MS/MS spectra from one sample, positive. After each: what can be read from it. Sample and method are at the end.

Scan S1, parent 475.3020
133.1009/22|147.1190/46|250.2587/34|251.0491/657|252.0509/83|307.1124/844 (C16H20O4P+)|308.1152/157|309.1179/28|363.1751/999 (C20H28O4P+)|364.1786/219|419.2377/80 (C24H36O4P+ (loss of C4H8))|473.3461/66
Call: Ion C28H44O4P+, likely [M+H]+ of C28H43O4P; structure open. Class: Organic phosphoric acids and derivatives. Confidence 0.90. Elutes at 10.0 min.
Structure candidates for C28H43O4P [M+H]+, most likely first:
bis(2,4-ditert-butylphenyl) hydrogen phosphate, CC(C)(C)c1ccc(OP(=O)(O)Oc2ccc(C(C)(C)C)cc2C(C)(C)C)c(C(C)(C)C)c1, p=0.30
bis(2,6-ditert-butylphenyl) hydrogen phosphate, CC(C)(C)c1cccc(C(C)(C)C)c1OP(=O)(O)Oc1c(C(C)(C)C)cccc1C(C)(C)C, p=0.07
CC(C)(C)CC(C)(C)c1ccc(OP(=O)(O)Oc2ccc(C(C)(C)CC(C)(C)C)cc2)cc1, p=0.04
bis(3,5-ditert-butylphenyl) hydrogen phosphate, CC(C)(C)c1cc(OP(=O)(O)Oc2cc(C(C)(C)C)cc(C(C)(C)C)c2)cc(C(C)(C)C)c1, p=0.03
something else, p=0.56

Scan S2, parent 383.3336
95.0841/190 (C7H11+)|107.0840/69 (C8H11+)|109.1012/71 (C8H13+)|119.0858/90 (C9H11+)|121.1023/81 (C9H13+)|123.1158/80 (C9H15+)|130.1225/143|133.0993/74|135.1180/158 (C10H15+)|145.1029/75 (C11H13+)|147.0834/74|147.1178/125 (C11H15+)|149.0957/100 (C10H13O+)|149.1336/78 (C11H17+)|157.1019/77 (C12H13+)|161.0972/222 (C11H13O+)|163.1143/135|163.1497/68 (C12H19+)|175.1128/172 (C12H15O+)|177.1285/183 (C12H17O+)|247.2440/163 (C18H31+)|383.3343/999 (C27H43O+ precursor)
Call: [M+H]+ of C27H42O; best candidate, uncertain: CC(C)CCCC(C)C1CCC2C3=CC=C4CC(=O)CCC4(C)C3CCC21C. Class: Steroids and steroid derivatives. Confidence 0.64. Elutes at 10.1 min.
Structure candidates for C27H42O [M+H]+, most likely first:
CC(C)CCCC(C)C1CCC2C3=CC=C4CC(=O)CCC4(C)C3CCC21C, p=0.64
3,5-cholestadien-7-one, CC(C)CCCC(C)C1CCC2C3C(=O)C=C4C=CCCC4(C)C3CCC12C, p=0.10
something else, p=0.26

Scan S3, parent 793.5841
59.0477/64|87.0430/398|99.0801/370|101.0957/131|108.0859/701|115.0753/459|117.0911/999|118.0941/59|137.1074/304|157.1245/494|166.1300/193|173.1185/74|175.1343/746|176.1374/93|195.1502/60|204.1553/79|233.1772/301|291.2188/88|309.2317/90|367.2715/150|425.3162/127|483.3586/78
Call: Small ions: 87.0430 C4H7O2+, 59.0477 C3H7O+. Elutes at 9.9 min.

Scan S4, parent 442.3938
76.0390/410 (C2H6NO2+)|95.0867/434 (C7H11+)|107.0868/553 (C8H11+)|109.1001/583 (C8H13+)|119.0875/321 (C9H11+)|121.1005/752 (C9H13+)|123.1163/687 (C9H15+)|133.0998/544 (C10H13+)|135.1179/434 (C10H15+)|137.1333/309 (C10H17+)|149.1326/538 (C11H17+)|161.1338/458 (C12H17+)|175.1511/422|179.0705/541|187.1465/342 (C14H19+)|189.1653/315 (C14H21+)|231.2142/378|235.1713/999 (C15H23O2+)|315.1033/574|333.1112/574|389.1766/586|439.5096/761
Call: Ion formula probably C26H52NO4+. A better scan would help confirm this. Confidence 0.69. Elutes at 9.6 min.

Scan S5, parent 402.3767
105.0331/36 (C7H5O+)|105.0711/36 (C8H9+)|107.0824/37|119.0837/28|132.0822/160 (C9H10N+)|133.0594/36|133.0834/70|146.0972/21|150.0925/862 (C9H12NO+)|151.0964/83|163.0765/52|399.3126/107|400.3136/168|400.3628/30|402.3768/999 (C27H48NO+ precursor)
Call: Ion C27H48NO+, likely [M+H]+ of C27H47NO; structure open. A better scan would help confirm this. Confidence 0.72. Elutes at 10.0 min.
Structure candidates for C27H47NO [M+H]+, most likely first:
N-octadecyl-3-phenylpropanamide, CCCCCCCCCCCCCCCCCCNC(=O)CCc1ccccc1, p=0.13
CCCCCCCCCCCCCCCCCCNC(=O)c1ccc(CC)cc1 (in silico), p=0.08
something else, p=0.79

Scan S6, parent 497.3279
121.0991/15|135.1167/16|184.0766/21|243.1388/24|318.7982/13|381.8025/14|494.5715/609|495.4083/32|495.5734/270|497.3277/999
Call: Ion formula C29H46NaO5+; adduct and structure open. Another ion of the same compound would help confirm this. Elutes at 9.7 min.

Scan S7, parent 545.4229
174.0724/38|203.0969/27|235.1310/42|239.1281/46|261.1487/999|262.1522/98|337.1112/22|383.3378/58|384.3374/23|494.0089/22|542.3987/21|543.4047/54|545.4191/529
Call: Ion C32H58NaO5+, likely [M+Na]+ of C32H58O5; structure open. Confidence 0.85. Elutes at 9.9 min.
Structure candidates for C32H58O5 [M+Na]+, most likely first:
CCCCCCCCCCCCCCCCCC(=O)OC1CCC(C)C23OC(C)C(CC(O)C12C)C3O (in silico), p=0.04
CCCCCCCCCCCCCCCCCC(=O)OC1CCC(O)C2CC(=O)OC(C)CCCCC12 (in silico), p=0.03
CCCCCCCCCCCCCCCCCOC1OC2OC3(C)CCC4C(C)CCC(C1C)C24OO3 (in silico), p=0.03
something else, p=0.90

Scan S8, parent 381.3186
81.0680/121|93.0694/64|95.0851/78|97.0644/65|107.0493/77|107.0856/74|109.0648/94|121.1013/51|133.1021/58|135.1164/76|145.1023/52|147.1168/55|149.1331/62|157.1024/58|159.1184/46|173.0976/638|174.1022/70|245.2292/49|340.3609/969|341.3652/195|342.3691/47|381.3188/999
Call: Ion formula probably C27H41O+. Elutes at 9.8 min.

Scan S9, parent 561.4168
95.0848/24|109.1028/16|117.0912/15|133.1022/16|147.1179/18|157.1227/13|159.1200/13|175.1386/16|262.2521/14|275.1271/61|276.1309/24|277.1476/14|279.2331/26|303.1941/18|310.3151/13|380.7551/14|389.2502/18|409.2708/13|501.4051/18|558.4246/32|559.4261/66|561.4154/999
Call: Small ions: 109.1028 C8H13+. Elutes at 10.0 min.

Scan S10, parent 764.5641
79.0628/93|87.0436/418 (C4H7O2+)|99.0795/413 (C6H11O+)|101.0954/68 (C6H13O+)|108.0860/968|115.0756/544 (C6H11O2+)|117.0913/999 (C6H13O2+)|118.0937/95|137.1085/427|157.1236/584 (C9H17O2+)|159.1370/66 (C9H19O2+)|166.1289/246|175.1348/932 (C9H19O3+)|176.1378/95|233.1769/502 (C12H25O4+)|291.2200/174|309.2340/119|337.1070/93|349.2615/81|367.2724/130|425.3152/107 (C25H46O3P+)|762.5522/99
Call: Tentatively the lipid PC O-36:6 (C44H78NO7P, [M+H]+). A better scan would help confirm this. Confidence 0.68. Elutes at 9.6 min.

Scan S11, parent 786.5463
115.0765/13 (C6H11O2+)|117.0913/30 (C6H13O2+)|157.1050/20|157.1219/13 (C9H17O2+)|175.1342/31 (C9H19O3+)|186.1254/25 (C11H17NNa+)|233.1764/16 (C12H25O4+)|313.2024/15|331.2128/15|337.1082/29|389.2527/39|447.2967/43|471.3122/41|472.3153/15|505.3376/40|563.3809/36|564.3817/15|621.4211/34|622.4252/13|679.4660/31|737.5099/22|786.5469/999 (C44H78NNaO7P+ precursor)
Call: Ion formula probably C44H78NNaO7P+. Another ion of the same compound would help confirm this. Confidence 0.79. Elutes at 9.6 min.

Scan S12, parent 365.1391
81.0701/35 (C6H9+)|95.0840/86|105.0329/68|105.0696/34 (C8H9+)|109.1012/53 (C8H13+)|116.1059/48|119.0862/51 (C9H11+)|121.1012/40 (C9H13+)|133.1030/41 (C10H13+)|145.0997/36|147.1165/81 (C11H15+)|149.1335/38 (C11H17+)|157.1056/27|159.1169/47 (C12H15+)|161.1341/26 (C12H17+)|187.1498/43 (C14H19+)|215.1805/31|243.1026/58 (C15H15O3+)|257.2275/41|365.1383/999 (C20H22NaO5+ precursor)
Call: Ion formula probably C20H22NaO5+. A better scan would help confirm this. Confidence 0.84. Elutes at 9.9 min.

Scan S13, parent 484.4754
95.0848/105 (C7H11+)|111.0440/63 (C6H7O2+)|133.1015/55 (C10H13+)|165.0872/43|200.2022/279 (C12H26NO+)|201.0900/999|202.0948/52|219.1015/42|228.2348/190 (C14H30NO+)|238.2511/123 (C16H32N+)|254.2904/48|256.2669/212|266.2877/160 (C18H36N+)|274.2767/91 (C16H36NO2+)|284.2946/301 (C18H38NO+)|285.3009/87|448.4525/84 (C30H58NO+ (loss of 2 H2O))|466.4657/591 (C30H60NO2+ (loss of H2O))|467.4672/191|468.4473/120 (C29H58NO3+ (loss of CH4))|481.3816/132|481.5565/73
Call: Ion formula C30H62NO3+; adduct and structure open. Class: Sphingolipids. Confidence 1.00. Elutes at 9.9 min.

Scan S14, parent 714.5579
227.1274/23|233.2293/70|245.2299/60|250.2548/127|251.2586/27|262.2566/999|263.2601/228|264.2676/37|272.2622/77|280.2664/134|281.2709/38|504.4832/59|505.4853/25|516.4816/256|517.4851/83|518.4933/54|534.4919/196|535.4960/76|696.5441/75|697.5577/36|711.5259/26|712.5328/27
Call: Ion formula C40H76NO9+; adduct and structure open. Some main peaks are unassigned, so the spectrum may be mixed. Elutes at 9.5 min.

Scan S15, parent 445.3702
83.0854/93 (C6H11+)|95.0839/108 (C7H11+)|107.0850/124 (C8H11+)|109.1010/122 (C8H13+)|135.1184/104 (C10H15+)|137.0594/187 (C8H9O2+)|139.0758/550 (C8H11O2+)|149.1326/105 (C11H17+)|151.0755/139 (C9H11O2+)|163.1470/88 (C12H19+)|164.0847/89|165.0567/156 (C9H9O3+)|165.0921/363 (C10H13O2+)|177.0926/91 (C11H13O2+)|203.1094/141|205.1235/92 (C13H17O2+)|217.1231/112 (C14H17O2+)|307.3004/89 (C21H39O+)|417.3777/122 (C28H49O2+ (loss of CO))|428.3690/307|429.3729/111|443.3377/999
Call: Ion C29H49O3+, likely [M+H]+ of C29H48O3; structure open. Class: Prenol lipids. A better scan would help confirm this. Confidence 0.75. Elutes at 10.2 min.
Structure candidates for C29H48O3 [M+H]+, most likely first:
Cc1c(C)c2c(c(C)c1O)CCC(C)(CCCC(C)CCCC(C)CCCC(C)C=O)O2 (in silico), p=0.06
Cc1c(C)c2c(c(C)c1O)CC(=O)C(C)(CCCC(C)CCCC(C)CCCC(C)C)O2, p=0.03
Cc1c(C)c2c(c(C)c1O)CCC(C)(CCCC(C)CCCC(C)CCCC1(C)CO1)O2 (in silico), p=0.03
something else, p=0.88

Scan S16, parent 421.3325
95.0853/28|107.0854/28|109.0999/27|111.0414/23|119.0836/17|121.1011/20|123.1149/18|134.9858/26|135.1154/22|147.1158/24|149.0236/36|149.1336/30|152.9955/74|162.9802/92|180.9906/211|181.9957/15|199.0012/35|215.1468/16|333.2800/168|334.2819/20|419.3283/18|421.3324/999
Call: Ion formula C24H46NaO4+; adduct and structure open. Another ion of the same compound would help confirm this. Elutes at 9.7 min.

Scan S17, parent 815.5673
99.0800/16 (C6H11O+)|117.0910/42 (C6H13O2+)|157.1060/24|157.1224/26 (C9H17O2+)|175.1351/38 (C9H19O3+)|186.1269/34|215.1475/12|233.1782/29|313.2014/15|331.2112/15|389.2543/50|447.2948/57|448.2994/16|505.3391/59|563.3806/43|621.4225/50|622.4237/13|679.4623/41|680.4678/13|737.5045/31 (C40H75NaO8P+ (loss of C6H6))|795.5498/21|815.5673/999
Call: Ion formula probably C46H81NaO8P+. Another ion of the same compound would help confirm this. Confidence 0.66. Elutes at 9.8 min.

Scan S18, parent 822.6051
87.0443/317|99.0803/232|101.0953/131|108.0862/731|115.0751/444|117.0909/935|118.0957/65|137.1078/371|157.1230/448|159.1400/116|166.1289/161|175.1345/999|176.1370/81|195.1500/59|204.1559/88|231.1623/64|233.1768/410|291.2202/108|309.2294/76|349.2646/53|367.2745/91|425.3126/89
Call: Small ions: 159.1400 C9H19O2+, 87.0443 C4H7O2+. Elutes at 10.0 min.

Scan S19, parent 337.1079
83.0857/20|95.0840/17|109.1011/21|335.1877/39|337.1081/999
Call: Ion formula probably C18H18NaO5+. Elutes at 9.7 min.

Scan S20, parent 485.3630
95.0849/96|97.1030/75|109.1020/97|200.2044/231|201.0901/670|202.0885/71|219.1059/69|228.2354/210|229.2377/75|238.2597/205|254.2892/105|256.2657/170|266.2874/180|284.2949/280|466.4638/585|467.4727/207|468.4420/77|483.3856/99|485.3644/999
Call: Small ions: 109.1020 C8H13+, 97.1030 C7H13+. Elutes at 10.0 min.

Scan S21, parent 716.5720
247.2419/26|252.2718/244 (C17H34N+)|253.2738/57|264.2721/999|265.2759/200|266.2842/32|272.2608/72 (C16H34NO2+)|282.2811/149 (C18H36NO+)|411.3707/20|506.4965/102 (C33H64NO2+)|507.5036/36|518.4957/311 (C34H64NO2+)|519.5004/123|520.5110/67 (C34H66NO2+)|536.5079/218 (C34H66NO3+)|537.5108/76|538.5063/23|698.5611/102 (C40H76NO8+ (loss of H2O))|699.5621/45|713.5076/28|714.5450/21
Call: Ion formula C40H78NO9+; adduct and structure open. Class: Sphingolipids. Confidence 1.00. Elutes at 9.8 min.

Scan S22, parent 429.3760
95.0848/47 (C7H11+)|109.1008/42 (C8H13+)|121.1015/44 (C9H13+)|135.0815/52 (C9H11O+)|137.0965/62 (C9H13O+)|149.0970/188 (C10H13O+)|159.1181/36|163.1133/168 (C11H15O+)|165.0923/999 (C10H13O2+)|166.0956/103|175.1134/47 (C12H15O+)|177.0922/274 (C11H13O2+)|177.1281/41 (C12H17O+)|178.0957/33|179.1085/91 (C11H15O2+)|187.1142/40 (C13H15O+)|191.1081/200 (C12H15O2+)|201.1294/43 (C14H17O+)|205.1240/199 (C13H17O2+)|219.1403/106 (C14H19O2+)|233.1549/52 (C15H21O2+)|429.3757/247 (C29H49O2+ precursor)
Call: Ion C29H49O2+, likely [M+H]+ of C29H48O2; structure open. Class: Prenol lipids. Confidence 0.72. Elutes at 10.1 min.
Structure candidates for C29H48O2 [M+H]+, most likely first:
C=C(C)CCCC(C)CCCC(C)CCCC1(C)CCc2c(C)c(O)c(C)c(C)c2O1, p=0.30
C=C(C)C(CCC(C)CCCC(C)C)CCC1(C)CCc2c(C)c(O)c(C)c(C)c2O1, p=0.03
something else, p=0.67

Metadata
Species: Homo sapiens
Instrument: maXis
Preparation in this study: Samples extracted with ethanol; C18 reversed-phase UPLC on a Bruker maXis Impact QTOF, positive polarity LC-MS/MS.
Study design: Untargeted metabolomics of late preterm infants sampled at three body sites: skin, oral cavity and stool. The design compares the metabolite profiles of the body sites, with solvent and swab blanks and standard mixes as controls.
Clinical group: healthy late preterm infant
Method: C18 RP-UPLC maXis Impact positive mode
Material: feces
Keywords: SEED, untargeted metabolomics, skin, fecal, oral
